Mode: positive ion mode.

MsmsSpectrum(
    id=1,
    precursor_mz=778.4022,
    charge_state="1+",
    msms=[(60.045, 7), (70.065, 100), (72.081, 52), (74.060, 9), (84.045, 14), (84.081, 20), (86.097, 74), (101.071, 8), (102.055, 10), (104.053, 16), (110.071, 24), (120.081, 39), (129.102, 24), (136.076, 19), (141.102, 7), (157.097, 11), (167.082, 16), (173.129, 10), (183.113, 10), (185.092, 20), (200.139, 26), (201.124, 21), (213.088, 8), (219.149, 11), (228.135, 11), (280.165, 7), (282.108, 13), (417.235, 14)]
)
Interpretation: Small ions: 167.082 C8H11N2O2+, 141.102 C7H13N2O+, 136.076 C8H10NO+, 120.081 C8H10N+, 102.055 C4H8NO2+, 101.071 C4H9N2O+, 86.097 C5H12N+, 84.081 C5H10N+, 84.045 C4H6NO+, 74.060 C3H8NO+, 72.081 C4H10N+, 70.065 C4H8N+, 60.045 C2H6NO+. It comes off at 171 s.

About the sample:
Organism: Mus musculus
Acquired on: Q Exactive
Study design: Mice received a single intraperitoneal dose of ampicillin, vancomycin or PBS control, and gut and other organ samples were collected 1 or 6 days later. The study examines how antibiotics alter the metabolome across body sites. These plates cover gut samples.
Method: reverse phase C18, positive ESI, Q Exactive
Extract: methanol-water (1:1)
Material: duodenum
Title: ABX 3D Mouse Plates 1-16
Tags: 3DMouse
Accession: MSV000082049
